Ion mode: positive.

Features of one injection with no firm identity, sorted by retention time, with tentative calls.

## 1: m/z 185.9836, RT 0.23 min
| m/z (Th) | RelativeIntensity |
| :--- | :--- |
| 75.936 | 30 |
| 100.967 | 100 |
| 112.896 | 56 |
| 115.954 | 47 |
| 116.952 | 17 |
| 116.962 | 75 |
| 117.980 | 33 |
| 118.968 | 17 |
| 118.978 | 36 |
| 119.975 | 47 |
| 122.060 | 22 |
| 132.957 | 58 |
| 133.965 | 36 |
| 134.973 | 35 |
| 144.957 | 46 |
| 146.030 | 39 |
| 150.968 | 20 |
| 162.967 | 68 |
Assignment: Likely inorganic or metal-containing ion.

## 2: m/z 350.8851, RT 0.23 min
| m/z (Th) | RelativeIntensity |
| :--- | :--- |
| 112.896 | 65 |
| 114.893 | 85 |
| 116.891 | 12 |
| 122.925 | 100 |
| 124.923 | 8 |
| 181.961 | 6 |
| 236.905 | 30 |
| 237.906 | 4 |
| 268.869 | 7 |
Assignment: Likely inorganic or metal-containing ion.

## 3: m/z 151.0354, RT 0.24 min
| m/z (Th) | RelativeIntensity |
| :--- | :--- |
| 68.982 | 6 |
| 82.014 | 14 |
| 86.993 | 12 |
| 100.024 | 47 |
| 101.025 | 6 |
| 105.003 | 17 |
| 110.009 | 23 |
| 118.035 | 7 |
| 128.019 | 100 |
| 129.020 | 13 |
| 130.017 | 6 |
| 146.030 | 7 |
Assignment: Probably not a sample metabolite as such: magnesium adduct ion, MgC5H7N2O2+.

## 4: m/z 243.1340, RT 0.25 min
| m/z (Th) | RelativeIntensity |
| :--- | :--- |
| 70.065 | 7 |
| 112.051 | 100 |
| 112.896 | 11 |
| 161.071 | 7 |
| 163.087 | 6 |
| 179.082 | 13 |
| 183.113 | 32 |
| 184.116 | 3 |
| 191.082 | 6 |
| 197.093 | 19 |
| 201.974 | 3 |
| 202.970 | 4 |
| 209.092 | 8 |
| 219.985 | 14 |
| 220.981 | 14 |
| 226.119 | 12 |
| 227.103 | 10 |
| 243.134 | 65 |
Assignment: Best ion formula, uncertain: C11H19N2O4+. This scan alone may not settle the call.

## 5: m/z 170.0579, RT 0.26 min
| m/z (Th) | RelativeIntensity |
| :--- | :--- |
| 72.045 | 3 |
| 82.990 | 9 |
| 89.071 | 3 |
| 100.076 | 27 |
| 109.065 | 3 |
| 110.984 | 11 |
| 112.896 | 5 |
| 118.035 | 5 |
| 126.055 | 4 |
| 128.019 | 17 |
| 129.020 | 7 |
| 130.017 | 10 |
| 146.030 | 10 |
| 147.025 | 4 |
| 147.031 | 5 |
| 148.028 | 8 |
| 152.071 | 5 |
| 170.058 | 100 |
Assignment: Best ion formula, uncertain: C6H13KNO2+. Another ion of the same compound would help confirm this.

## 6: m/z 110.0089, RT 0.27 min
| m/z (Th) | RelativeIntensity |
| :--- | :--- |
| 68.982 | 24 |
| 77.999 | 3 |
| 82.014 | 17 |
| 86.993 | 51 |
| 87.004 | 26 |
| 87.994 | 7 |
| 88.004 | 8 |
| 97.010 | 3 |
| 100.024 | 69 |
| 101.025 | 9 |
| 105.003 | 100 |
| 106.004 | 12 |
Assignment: Probably not a sample metabolite as such: magnesium adduct ion, MgC3H4NO2+.

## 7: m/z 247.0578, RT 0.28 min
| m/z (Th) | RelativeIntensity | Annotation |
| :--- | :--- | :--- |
| 70.066 | 9 |  |
| 75.044 | 5 | C3H7O2+ |
| 84.081 | 8 |  |
| 98.984 | 100 | H4O4P+ |
| 112.087 | 5 |  |
| 112.896 | 38 |  |
| 114.894 | 7 |  |
| 118.086 | 55 |  |
| 124.087 | 10 |  |
| 130.098 | 28 |  |
| 131.082 | 4 |  |
| 173.021 | 43 | C3H10O6P+ |
| 198.096 | 4 |  |
| 201.981 | 4 |  |
| 224.933 | 5 |  |
| 228.124 | 4 |  |
| 230.103 | 5 |  |
| 247.058 | 15 | C6H16O8P+ (precursor) |
Assignment: Ion C6H16O8P+, likely [M+H]+ of C6H15O8P; structure open.
Possible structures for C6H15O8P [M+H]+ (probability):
0.38 glycero-3-phospho-(1'-glycerol), O=P(O)(OCC(O)CO)OCC(O)CO
0.07 O=P(O)(OCC(O)CO)OC(CO)CO
0.04 bis(1,3-dihydroxypropan-2-yl) hydrogen phosphate, O=P(O)(OC(CO)CO)OC(CO)CO
0.51 not listed

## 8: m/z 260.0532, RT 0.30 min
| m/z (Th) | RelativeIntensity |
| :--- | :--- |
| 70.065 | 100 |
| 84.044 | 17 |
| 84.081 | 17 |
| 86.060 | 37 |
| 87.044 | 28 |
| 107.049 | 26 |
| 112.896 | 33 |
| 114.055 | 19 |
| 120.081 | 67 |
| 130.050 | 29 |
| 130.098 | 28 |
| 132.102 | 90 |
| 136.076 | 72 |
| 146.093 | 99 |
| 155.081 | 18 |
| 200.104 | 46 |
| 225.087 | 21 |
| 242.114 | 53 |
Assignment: Low-mass fragments fit 155.081 C7H11N2O2+, 136.076 C8H10NO+, 130.050 C5H8NO3+, 120.081 C8H10N+, 114.055 C5H8NO2+, 107.049 C7H7O+, 87.044 C4H7O2+, 86.060 C4H8NO+, 84.044 C4H6NO+, 70.065 C4H8N+. Commonly read as 136.076 (tyrosine immonium), 120.081 (phenylalanine immonium), 84.044 (glutamate or glutamine fragment), though other structures fit.

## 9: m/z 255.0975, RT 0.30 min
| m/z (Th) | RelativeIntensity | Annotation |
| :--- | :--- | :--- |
| 70.065 | 6 | C4H8N+ |
| 85.029 | 5 | C4H5O2+ |
| 85.065 | 8 | C5H9O+ |
| 87.044 | 5 | C4H7O2+ |
| 89.060 | 11 | C4H9O2+ |
| 97.029 | 6 | C5H5O2+ |
| 108.044 | 6 | C6H6NO+ |
| 112.896 | 5 |  |
| 115.039 | 4 | C5H7O3+ |
| 123.056 | 100 | C6H7N2O+ |
| 124.040 | 41 | C6H6NO2+ |
| 124.059 | 7 |  |
| 126.055 | 8 | C6H8NO2+ |
| 133.050 | 6 | C5H9O4+ (piece *C1OC(CO)C(O)C1O) |
| 133.086 | 5 |  |
| 232.923 | 5 |  |
| 239.149 | 4 |  |
| 255.097 | 5 | C11H15N2O5+ (precursor) |
Assignment: [M]+ of C11H15N2O5, probably Nicotinamide riboside, NC(=O)c1ccc[n+](C2OC(CO)C(O)C2O)c1.
Possible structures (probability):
0.77 Nicotinamide riboside, NC(=O)c1ccc[n+](C2OC(CO)C(O)C2O)c1 as [M]+
0.10 NC(=O)c1ccc[n+](C2(CO)OCC(O)C2O)c1 as [M]+
0.05 O=C(NC1OC(CO)C(O)C1O)c1ccccn1 as [M+H]+
0.08 not listed

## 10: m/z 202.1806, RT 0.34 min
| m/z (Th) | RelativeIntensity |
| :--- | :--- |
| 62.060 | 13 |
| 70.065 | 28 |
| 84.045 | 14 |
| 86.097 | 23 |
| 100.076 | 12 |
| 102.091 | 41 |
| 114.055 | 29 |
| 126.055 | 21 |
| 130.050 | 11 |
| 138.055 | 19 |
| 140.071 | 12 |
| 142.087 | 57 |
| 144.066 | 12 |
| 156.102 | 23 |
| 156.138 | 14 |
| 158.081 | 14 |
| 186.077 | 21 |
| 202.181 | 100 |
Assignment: Best ion formula, uncertain: C11H24NO2+.

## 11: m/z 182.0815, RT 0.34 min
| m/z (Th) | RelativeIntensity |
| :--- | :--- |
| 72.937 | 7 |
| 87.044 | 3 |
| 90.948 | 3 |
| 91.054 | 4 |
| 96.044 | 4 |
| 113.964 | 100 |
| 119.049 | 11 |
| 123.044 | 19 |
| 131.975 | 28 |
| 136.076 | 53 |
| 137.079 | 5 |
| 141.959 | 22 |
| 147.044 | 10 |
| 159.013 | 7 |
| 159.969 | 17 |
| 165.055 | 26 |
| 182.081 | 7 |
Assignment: Composition C9H12NO3+; not identified further. Much of the strong signal is not assigned to this ion.

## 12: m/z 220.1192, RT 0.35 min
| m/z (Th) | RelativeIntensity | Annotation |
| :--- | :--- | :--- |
| 72.081 | 2 | C4H10N+ |
| 74.060 | 12 | C3H8NO+ |
| 86.060 | 2 | C4H8NO+ |
| 118.086 | 2 |  |
| 128.071 | 2 |  |
| 130.050 | 2 |  |
| 136.062 | 3 | C5H6N5+ |
| 148.062 | 17 | C6H6N5+ |
| 156.066 | 2 |  |
| 158.081 | 2 |  |
| 160.061 | 2 | C7H6N5+ |
| 166.050 | 2 |  |
| 173.129 | 2 |  |
| 174.076 | 4 |  |
| 174.149 | 3 |  |
| 202.109 | 3 | C10H12N5+ |
| 202.993 | 3 |  |
| 220.119 | 100 | C10H14N5O+ (precursor) |
Assignment: Best ion formula, uncertain: C10H14N5O+.
Possible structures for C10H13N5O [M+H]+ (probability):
0.35 Zeatin, CC(=CCNc1nc[nH]c2ncnc1-2)CO
0.65 not listed

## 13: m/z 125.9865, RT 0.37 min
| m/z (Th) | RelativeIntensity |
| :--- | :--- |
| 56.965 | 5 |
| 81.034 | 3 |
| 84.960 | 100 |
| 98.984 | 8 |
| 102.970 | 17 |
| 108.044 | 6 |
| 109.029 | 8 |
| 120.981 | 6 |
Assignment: Probably not a sample metabolite as such: calcium adduct ion, CaC3H4NO2+.

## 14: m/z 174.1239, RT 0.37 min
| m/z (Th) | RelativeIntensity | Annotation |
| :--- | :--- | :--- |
| 57.045 | 15 | C2H5N2+ |
| 71.061 | 19 | C3H7N2+ |
| 82.065 | 5 | C5H8N+ |
| 84.045 | 23 | C4H6NO+ |
| 86.060 | 6 | C4H8NO+ |
| 87.044 | 27 | C4H7O2+ |
| 88.039 | 12 | C3H6NO2+ |
| 104.071 | 17 | C4H10NO2+ |
| 112.076 | 7 | C6H10NO+ |
| 116.034 | 4 |  |
| 116.071 | 6 | C5H10NO2+ |
| 128.071 | 19 | C6H10NO2+ |
| 130.087 | 8 | C6H12NO2+ |
| 134.045 | 13 |  |
| 143.082 | 7 | C6H11N2O2+ |
| 156.066 | 58 |  |
| 157.069 | 5 |  |
| 174.124 | 100 | C7H16N3O2+ (precursor) |
Assignment: Ion C7H16N3O2+, likely [M+H]+ of C7H15N3O2; structure open.
Possible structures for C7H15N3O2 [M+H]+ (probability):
0.22 CN=C(NC)NCCCC(=O)O (in silico)
0.78 not listed

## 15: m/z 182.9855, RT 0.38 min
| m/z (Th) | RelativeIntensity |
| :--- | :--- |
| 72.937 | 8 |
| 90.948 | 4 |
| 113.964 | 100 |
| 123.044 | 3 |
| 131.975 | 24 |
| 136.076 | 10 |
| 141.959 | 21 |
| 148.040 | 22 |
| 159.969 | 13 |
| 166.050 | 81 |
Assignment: Probably not a sample metabolite as such: iron adduct ion, FeC5H7N2O2+. This scan alone may not settle the call.

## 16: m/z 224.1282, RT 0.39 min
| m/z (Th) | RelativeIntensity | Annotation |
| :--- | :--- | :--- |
| 60.081 | 100 | C3H10N+ protonated trimethylamine |
| 61.085 | 3 |  |
| 119.049 | 17 | C8H7O+ |
| 123.044 | 46 | C7H7O2+ |
| 124.048 | 3 |  |
| 147.044 | 30 | C9H7O2+ |
| 165.055 | 86 | C9H9O3+ (piece *C(Cc1ccc(O)cc1)C(=O)O) |
| 166.058 | 9 |  |
| 224.128 | 76 | C12H18NO3+ (precursor) |
Assignment: [M]+ of C12H18NO3, probably tyrosine betaine, C[N+](C)(C)C(Cc1ccc(O)cc1)C(=O)O.
Possible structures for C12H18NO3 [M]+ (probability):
0.74 tyrosine betaine, C[N+](C)(C)C(Cc1ccc(O)cc1)C(=O)O
0.26 not listed

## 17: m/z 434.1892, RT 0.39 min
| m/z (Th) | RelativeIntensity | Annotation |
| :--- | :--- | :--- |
| 70.065 | 6 | C4H8N+ |
| 72.081 | 15 | C4H10N+ |
| 110.097 | 3 | C7H12N+ |
| 112.039 | 4 | C5H6NO2+ |
| 112.112 | 4 | C7H14N+ |
| 127.087 | 15 | C6H11N2O+ |
| 151.087 | 4 | C8H11N2O+ |
| 169.097 | 39 | C8H13N2O2+ |
| 170.101 | 3 |  |
| 183.113 | 3 | C9H15N2O2+ |
| 201.070 | 22 |  |
| 235.057 | 4 |  |
| 272.143 | 3 | C12H22N3O2S+ |
| 306.130 | 3 |  |
| 323.157 | 10 | C12H27N4O2S2+ |
| 392.179 | 3 | C15H30N5O3S2+ |
| 416.179 | 6 | C17H30N5O3S2+ |
| 434.189 | 100 | C17H32N5O4S2+ (precursor) |
Assignment: Ion C17H32N5O4S2+, likely [M+H]+ of C17H31N5O4S2; structure open.

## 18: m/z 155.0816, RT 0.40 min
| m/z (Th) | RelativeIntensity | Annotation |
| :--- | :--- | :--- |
| 67.055 | 6 | C5H7+ |
| 70.065 | 16 | C4H8N+ |
| 72.937 | 7 |  |
| 82.065 | 6 | C5H8N+ |
| 84.045 | 6 | C4H6NO+ |
| 95.086 | 5 |  |
| 97.065 | 6 | C6H9O+ |
| 98.984 | 19 |  |
| 99.092 | 4 | C5H11N2+ |
| 110.060 | 9 | C6H8NO+ |
| 113.964 | 21 |  |
| 114.055 | 5 | C5H8NO2+ |
| 127.087 | 13 | C6H11N2O+ |
| 131.975 | 6 |  |
| 137.071 | 22 | C7H9N2O+ |
| 138.056 | 4 | C7H8NO2+ |
| 149.962 | 4 |  |
| 155.082 | 100 | C7H11N2O2+ (precursor) |
Assignment: Composition C7H11N2O2+; not identified further. This scan alone may not settle the call.

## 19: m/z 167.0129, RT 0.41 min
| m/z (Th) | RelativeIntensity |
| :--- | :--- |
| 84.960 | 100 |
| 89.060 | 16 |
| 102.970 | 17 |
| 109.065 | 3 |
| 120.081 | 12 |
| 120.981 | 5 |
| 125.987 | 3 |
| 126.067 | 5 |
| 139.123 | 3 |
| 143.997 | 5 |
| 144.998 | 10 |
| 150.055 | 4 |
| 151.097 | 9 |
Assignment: Likely inorganic or metal-containing ion.

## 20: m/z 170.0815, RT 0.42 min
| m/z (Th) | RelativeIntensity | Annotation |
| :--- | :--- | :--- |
| 70.066 | 51 | C4H8N+ |
| 72.045 | 46 | C3H6NO+ |
| 81.070 | 44 | C6H9+ |
| 84.045 | 89 | C4H6NO+ |
| 85.065 | 46 | C5H9O+ |
| 88.953 | 45 |  |
| 89.071 | 79 |  |
| 109.065 | 93 | C7H9O+ |
| 110.060 | 40 | C6H8NO+ |
| 123.081 | 42 |  |
| 124.076 | 45 | C7H10NO+ |
| 126.055 | 58 | C6H8NO2+ |
| 130.050 | 49 | C5H8NO3+ |
| 130.967 | 68 |  |
| 148.977 | 100 |  |
| 152.071 | 41 | C8H10NO2+ |
| 153.066 | 74 |  |
| 170.081 | 61 | C8H12NO3+ (precursor) |
Assignment: Best ion formula, uncertain: C8H12NO3+.

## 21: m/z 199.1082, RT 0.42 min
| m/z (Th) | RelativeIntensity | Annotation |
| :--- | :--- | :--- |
| 70.065 | 6 | C4H8N+ |
| 74.097 | 6 | C4H12N+ |
| 113.060 | 7 | C6H9O2+ |
| 125.003 | 9 |  |
| 128.951 | 24 |  |
| 131.975 | 14 |  |
| 133.076 | 14 | C8H9N2+ |
| 135.092 | 7 | C8H11N2+ |
| 135.946 | 7 |  |
| 151.087 | 20 | C8H11N2O+ |
| 153.103 | 10 | C8H13N2O+ |
| 158.961 | 11 |  |
| 159.969 | 7 |  |
| 163.087 | 83 | C9H11N2O+ |
| 164.090 | 10 |  |
| 181.097 | 86 | C9H13N2O2+ |
| 182.101 | 12 |  |
| 199.108 | 100 | C9H15N2O3+ (precursor) |
Assignment: Ion C9H15N2O3+, likely [M+H]+ of C9H14N2O3; structure open.
Possible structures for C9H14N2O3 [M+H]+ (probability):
0.06 2-Methyl-3-(2',3',4'-trihydroxybutyl)pyrazine, Cc1nccnc1CC(O)C(O)CO
0.05 OCCc1cnc(CCO)c(CO)n1 (in silico)
0.89 not listed

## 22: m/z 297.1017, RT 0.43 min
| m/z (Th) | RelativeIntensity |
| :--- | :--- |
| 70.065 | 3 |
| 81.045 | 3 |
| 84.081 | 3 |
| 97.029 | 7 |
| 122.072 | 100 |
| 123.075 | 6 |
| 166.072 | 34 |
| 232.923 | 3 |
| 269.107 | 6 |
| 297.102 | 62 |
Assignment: Low-mass fragments fit 122.072 C6H8N3+, 97.029 C5H5O2+.

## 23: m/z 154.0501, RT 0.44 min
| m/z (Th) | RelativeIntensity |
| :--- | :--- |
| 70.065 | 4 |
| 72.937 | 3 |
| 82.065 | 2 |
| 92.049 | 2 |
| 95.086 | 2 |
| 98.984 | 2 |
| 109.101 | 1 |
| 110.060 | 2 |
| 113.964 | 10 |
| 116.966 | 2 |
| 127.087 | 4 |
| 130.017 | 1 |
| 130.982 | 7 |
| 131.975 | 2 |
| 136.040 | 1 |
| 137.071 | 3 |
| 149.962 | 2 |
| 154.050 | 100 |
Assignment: Best ion formula, uncertain: C7H8NO3+. This scan alone may not settle the call.

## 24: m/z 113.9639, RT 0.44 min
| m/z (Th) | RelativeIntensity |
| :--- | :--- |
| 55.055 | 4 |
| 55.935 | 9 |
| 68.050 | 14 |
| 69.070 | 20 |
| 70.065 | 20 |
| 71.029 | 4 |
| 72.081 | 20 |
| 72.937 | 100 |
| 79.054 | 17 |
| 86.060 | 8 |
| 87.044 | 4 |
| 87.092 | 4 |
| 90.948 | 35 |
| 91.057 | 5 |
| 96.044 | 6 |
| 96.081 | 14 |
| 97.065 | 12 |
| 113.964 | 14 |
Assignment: Probably not a sample metabolite as such: iron adduct ion, FeC2H4NO+.

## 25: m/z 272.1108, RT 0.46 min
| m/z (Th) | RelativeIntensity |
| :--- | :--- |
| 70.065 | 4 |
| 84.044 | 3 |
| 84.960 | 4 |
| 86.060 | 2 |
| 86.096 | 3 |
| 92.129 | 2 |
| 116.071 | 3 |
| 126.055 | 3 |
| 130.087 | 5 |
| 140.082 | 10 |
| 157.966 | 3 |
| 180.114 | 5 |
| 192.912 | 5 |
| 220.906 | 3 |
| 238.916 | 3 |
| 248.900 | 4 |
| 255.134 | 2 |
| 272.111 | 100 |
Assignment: Best ion formula, uncertain: C10H19NNaO6+. Another ion of the same compound would help confirm this.
